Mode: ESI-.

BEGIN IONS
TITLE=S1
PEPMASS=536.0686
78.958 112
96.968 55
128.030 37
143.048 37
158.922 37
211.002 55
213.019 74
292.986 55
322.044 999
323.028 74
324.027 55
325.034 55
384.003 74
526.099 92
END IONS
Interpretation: Likely formula C14H25N3O15P2 ([M-H]-, ion C14H24N3O15P2-). Class: Pyrimidine nucleotides. This scan alone may not settle the call. Estimated probability 0.88. RT 7.7 min.
Assigned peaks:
  78.958: O3P-
Candidates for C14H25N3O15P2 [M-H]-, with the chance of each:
  Cytidine diphosphate ribitol, N=c1ccn(C2OC(COP(=O)(O)OP(=O)(O)OCC(O)C(O)C(O)CO)C(O)C2O)c(O)n1: 22%
  none of these: 78%

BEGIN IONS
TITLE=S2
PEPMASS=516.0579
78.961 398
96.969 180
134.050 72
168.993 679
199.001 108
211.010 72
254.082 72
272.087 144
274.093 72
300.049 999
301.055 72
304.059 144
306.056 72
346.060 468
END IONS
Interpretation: Best ion formula, uncertain: C13H20N5O13P2-. This scan alone may not settle the call. Estimated probability 0.77. RT 7.8 min.
Assigned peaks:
  96.969: H2O4P-
  272.087: C10H14N3O6-
  306.056: C9H12N3O9-

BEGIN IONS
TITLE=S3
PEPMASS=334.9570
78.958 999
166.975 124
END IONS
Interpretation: Best ion formula, uncertain: C6H9O12P2-. Estimated probability 0.86. RT 7.8 min.
Assigned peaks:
  78.958: O3P-
  166.975: C3H4O6P-
Candidates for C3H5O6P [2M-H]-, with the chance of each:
  Phosphoenolpyruvate, C=C(OP(=O)(O)O)C(=O)O: 28%
  O=P12OC(CO)C(O)(O1)O2: 5%
  (1-hydroxy-3-oxoprop-1-en-2-yl) dihydrogen phosphate, O=CC(=CO)OP(=O)(O)O: 4%
  CC1(O)OP2(=O)OC1(O)O2: 3%
  none of these: 60%

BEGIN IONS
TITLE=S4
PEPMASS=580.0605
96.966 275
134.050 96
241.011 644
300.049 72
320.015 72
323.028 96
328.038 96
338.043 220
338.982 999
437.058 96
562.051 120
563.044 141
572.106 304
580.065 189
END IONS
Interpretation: Best ion formula, uncertain: C15H24N3O17P2-. This scan alone may not settle the call. Estimated probability 0.76. RT 7.7 min.
Assigned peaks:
  562.051: C15H22N3O16P2- (loss of H2O)

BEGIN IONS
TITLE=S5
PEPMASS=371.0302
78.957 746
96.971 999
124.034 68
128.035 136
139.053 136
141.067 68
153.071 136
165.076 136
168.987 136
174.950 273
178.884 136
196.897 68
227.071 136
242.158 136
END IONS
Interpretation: Likely inorganic or metal-containing ion. This scan alone may not settle the call. Estimated probability 0.78. RT 7.8 min.

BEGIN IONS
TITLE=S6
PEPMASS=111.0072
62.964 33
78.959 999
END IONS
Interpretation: Likely inorganic or metal-containing ion. Estimated probability 0.80. The spectrum may be mixed. RT 7.8 min.

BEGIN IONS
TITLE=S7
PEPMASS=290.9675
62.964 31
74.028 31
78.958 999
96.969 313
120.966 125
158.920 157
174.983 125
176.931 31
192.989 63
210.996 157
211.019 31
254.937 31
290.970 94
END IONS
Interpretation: Likely formula C5H10O10P2 ([M-H]-, ion C5H9O10P2-). Estimated probability 0.87. RT 7.8 min.
Assigned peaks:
  78.958: O3P-
  96.969: H2O4P-
  192.989: C5H6O6P- (loss of H3PO4)
  290.970: C5H9O10P2- precursor
Candidates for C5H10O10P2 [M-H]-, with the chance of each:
  5-phospho-ribose cyclic-1,2-phosphate, O=P(O)(O)OCC1OC2OP(=O)(O)OC2C1O: 17%
  O=C1COP(=O)(O)OP(=O)(O)OCC(O)C1O: 5%
  none of these: 78%

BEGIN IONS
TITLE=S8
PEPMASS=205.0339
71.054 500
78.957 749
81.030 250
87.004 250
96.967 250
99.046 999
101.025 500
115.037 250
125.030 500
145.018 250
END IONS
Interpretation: Ion formula C7H9O7-; adduct and structure open. This scan alone may not settle the call. Some main peaks are unassigned, so the spectrum may be mixed. RT 7.8 min.

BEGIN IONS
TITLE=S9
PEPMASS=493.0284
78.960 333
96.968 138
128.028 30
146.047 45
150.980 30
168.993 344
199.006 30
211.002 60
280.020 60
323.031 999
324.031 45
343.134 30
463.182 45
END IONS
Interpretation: Best ion formula, uncertain: C12H19N2O15P2-. RT 7.7 min.

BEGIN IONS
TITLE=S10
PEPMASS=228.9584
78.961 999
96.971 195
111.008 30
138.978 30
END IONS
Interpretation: Likely inorganic or metal-containing ion. Estimated probability 0.80. The spectrum may be mixed. RT 7.8 min.

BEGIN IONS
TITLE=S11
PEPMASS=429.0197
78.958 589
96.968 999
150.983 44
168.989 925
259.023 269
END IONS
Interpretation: Best ion formula, uncertain: C9H19O15P2-. Estimated probability 0.85. RT 7.8 min.
Assigned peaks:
  78.958: O3P-
  168.989: C3H6O6P-
  259.023: C6H12O9P-

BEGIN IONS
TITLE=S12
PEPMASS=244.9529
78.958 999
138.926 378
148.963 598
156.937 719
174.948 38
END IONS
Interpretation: Likely inorganic or metal-containing ion. Estimated probability 0.80. RT 7.8 min.

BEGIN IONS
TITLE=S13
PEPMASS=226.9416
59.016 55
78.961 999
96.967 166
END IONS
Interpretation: Likely inorganic or metal-containing ion. Estimated probability 0.80. RT 7.8 min.

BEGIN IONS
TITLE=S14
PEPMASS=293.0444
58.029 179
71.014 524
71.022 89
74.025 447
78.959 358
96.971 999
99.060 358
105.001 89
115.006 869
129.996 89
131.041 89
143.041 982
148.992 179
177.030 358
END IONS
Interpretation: Ion formula C9H13N2O7S-; adduct and structure open. Class: Carboxylic acids and derivatives. Estimated probability 0.99. RT 7.8 min.
Assigned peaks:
  58.029: C2H4NO-
  71.014: C3H3O2-
  74.025: C2H4NO2-
  105.001: C3H5O2S-
  129.996: C4H4NO2S-
  148.992: C4H5O4S-
  177.030: C8H5N2O3-

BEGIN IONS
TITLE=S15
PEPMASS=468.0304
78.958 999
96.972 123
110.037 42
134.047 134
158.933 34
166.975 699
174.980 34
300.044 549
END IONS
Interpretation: Likely inorganic or metal-containing ion. Estimated probability 0.80. RT 7.8 min.

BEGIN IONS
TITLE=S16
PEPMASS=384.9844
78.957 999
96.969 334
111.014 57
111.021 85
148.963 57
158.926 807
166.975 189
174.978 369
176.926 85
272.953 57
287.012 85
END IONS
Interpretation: Likely formula C9H12N2O11P2 ([M-H]-, ion C9H11N2O11P2-). Some main peaks are unassigned, so the spectrum may be mixed. RT 7.8 min.

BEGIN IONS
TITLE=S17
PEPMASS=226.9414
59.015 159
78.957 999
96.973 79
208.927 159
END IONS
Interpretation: Likely inorganic or metal-containing ion. This scan alone may not settle the call. Estimated probability 0.78. RT 7.8 min.

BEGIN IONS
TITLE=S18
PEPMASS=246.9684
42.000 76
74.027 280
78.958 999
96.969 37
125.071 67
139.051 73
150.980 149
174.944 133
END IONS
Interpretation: Best ion formula, uncertain: C4H8O8PS-. Estimated probability 0.63. The spectrum may be mixed. RT 7.8 min.
Assigned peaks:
  78.958: O3P-
  150.980: C3H4O5P- (loss of CH4O3S)
  174.944: C4O6P- (loss of H8O2S)
Candidates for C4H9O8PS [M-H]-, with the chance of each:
  CS(=O)(=O)OP(=O)(O)OCC(=O)CO (in silico): 16%
  none of these: 84%

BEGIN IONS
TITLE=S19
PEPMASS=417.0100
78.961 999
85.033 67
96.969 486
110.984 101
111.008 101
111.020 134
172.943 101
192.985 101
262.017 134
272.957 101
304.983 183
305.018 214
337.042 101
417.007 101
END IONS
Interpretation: Likely formula C10H16N2O12P2 ([M-H]-, ion C10H15N2O12P2-). This scan alone may not settle the call. Estimated probability 0.88. RT 7.7 min.
Assigned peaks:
  96.969: H2O4P-
  110.984: CH4O4P-
  111.008: C5H3O3-
  111.020: C4H3N2O2-
  337.042: C10H14N2O9P- (loss of HPO3)
  417.007: C10H15N2O12P2- precursor
Candidates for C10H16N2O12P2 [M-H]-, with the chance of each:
  COP(=O)(O)OP(=O)(O)OCC1OC(n2ccc(=O)[nH]c2=O)C(O)C1O: 23%
  COP(=O)(O)OC1C(COP(=O)(O)O)OC(n2ccc(=O)[nH]c2=O)C1O: 6%
  Cc1cn(C2OC(COP(=O)(O)OP(=O)(O)O)C(O)C2O)c(=O)[nH]c1=O: 4%
  CC1(O)C(O)C(COP(=O)(O)OP(=O)(O)O)OC1n1ccc(=O)[nH]c1=O: 4%
  O=c1ccn(C2OC(COP(=O)(O)OP(=O)(O)O)C(CO)C2O)c(=O)[nH]1: 4%
  none of these: 59%

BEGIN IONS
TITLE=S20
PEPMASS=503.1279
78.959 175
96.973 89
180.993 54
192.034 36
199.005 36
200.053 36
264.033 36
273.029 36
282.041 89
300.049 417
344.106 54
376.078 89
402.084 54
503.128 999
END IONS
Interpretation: Best ion formula, uncertain: C16H28N2O14P-. Estimated probability 0.59. RT 7.7 min.
Assigned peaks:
  78.959: O3P-
  300.049: C8H15NO9P-
  376.078: C14H19NO9P-
  503.128: C16H28N2O14P- precursor
Candidates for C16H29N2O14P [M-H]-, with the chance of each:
  alpha-ManpAc-(1-P-6)-ManpAc, CC(=O)NC1C(O)OC(COP(=O)(O)OC2OC(CO)C(O)C(O)C2NC(C)=O)C(O)C1O: 20%
  diacetylchitobiose-6'-phosphate, CC(=O)NC1C(O)OC(CO)C(OC2OC(COP(=O)(O)O)C(O)C(O)C2NC(C)=O)C1O: 8%
  CC(=O)NC1C(OP(=O)(O)OC2OC(CO)C(O)C(O)C2NC(C)=O)OC(CO)C(O)C1O: 5%
  CC(=O)NC1C(O)OC(COC2OC(CO)C(OP(=O)(O)O)C(O)C2NC(C)=O)C(O)C1O: 5%
  none of these: 62%

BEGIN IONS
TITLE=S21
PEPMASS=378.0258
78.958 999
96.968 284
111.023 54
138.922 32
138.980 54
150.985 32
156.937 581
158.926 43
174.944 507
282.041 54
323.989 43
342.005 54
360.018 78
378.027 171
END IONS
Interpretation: Likely inorganic or metal-containing ion. Estimated probability 0.80. RT 7.7 min.

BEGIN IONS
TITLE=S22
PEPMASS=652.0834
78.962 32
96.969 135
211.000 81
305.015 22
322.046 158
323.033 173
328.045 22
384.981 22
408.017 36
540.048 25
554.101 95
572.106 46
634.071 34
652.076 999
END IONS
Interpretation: Best ion formula, uncertain: C19H24N7O15P2-. Estimated probability 0.83. RT 7.7 min.
Assigned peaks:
  96.969: H2O4P-
  554.101: C19H21N7O11P- (loss of H3PO4)
  634.071: C19H22N7O14P2- (loss of H2O)
  652.076: C19H24N7O15P2- precursor

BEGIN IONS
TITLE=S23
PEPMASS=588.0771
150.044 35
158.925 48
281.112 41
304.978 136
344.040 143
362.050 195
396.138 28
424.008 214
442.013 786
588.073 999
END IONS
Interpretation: Ion formula C16H24N5O15P2-; adduct and structure open. RT 7.7 min.

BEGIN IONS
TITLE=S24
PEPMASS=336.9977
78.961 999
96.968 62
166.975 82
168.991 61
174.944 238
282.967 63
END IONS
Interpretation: Likely inorganic or metal-containing ion. Estimated probability 0.80. RT 7.8 min.

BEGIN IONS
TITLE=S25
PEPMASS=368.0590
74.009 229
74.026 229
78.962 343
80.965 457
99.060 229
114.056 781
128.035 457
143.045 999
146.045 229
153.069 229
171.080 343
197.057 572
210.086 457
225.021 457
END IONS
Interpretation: Small ions: 143.045 C5H7N2O3-, 114.056 C5H8NO2-, 74.026 C2H4NO2-. Commonly read as 74.026 (glycinate), though other structures fit. No formula scored well. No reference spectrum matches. RT 7.7 min.

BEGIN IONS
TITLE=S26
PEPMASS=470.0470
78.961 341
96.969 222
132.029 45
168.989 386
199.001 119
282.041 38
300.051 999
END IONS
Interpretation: Best ion formula, uncertain: C12H18N5O11P2-. This ion alone may not settle the call. RT 7.8 min.

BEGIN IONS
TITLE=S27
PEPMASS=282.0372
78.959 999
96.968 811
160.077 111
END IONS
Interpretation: Best ion formula, uncertain: C8H13NO8P-. This ion alone may not settle the call. Estimated probability 0.76. RT 7.7 min.
Assigned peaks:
  78.959: O3P-

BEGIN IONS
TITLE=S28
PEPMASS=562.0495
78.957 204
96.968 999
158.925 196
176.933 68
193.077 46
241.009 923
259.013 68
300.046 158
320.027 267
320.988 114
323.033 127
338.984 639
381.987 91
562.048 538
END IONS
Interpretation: Best ion formula, uncertain: C15H22N3O16P2-. Estimated probability 0.51. RT 7.8 min.

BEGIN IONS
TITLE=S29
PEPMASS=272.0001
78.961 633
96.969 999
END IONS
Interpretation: Likely formula C6H12NO7PS ([M-H]-, ion C6H11NO7PS-). Class: Carboxylic acids and derivatives. Estimated probability 0.85. RT 7.8 min.
Assigned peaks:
  96.969: H2O4P-

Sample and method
Organism: Homo sapiens
Mass spectrometer: ABI Sciex 6600 TripleTOF
Preparation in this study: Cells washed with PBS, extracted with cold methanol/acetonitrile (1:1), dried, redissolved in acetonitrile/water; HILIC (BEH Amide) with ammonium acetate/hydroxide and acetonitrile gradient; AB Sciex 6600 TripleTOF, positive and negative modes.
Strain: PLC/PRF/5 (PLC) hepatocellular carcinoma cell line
Genotype: circLARP2 knockout
Material: Cultured cells
Run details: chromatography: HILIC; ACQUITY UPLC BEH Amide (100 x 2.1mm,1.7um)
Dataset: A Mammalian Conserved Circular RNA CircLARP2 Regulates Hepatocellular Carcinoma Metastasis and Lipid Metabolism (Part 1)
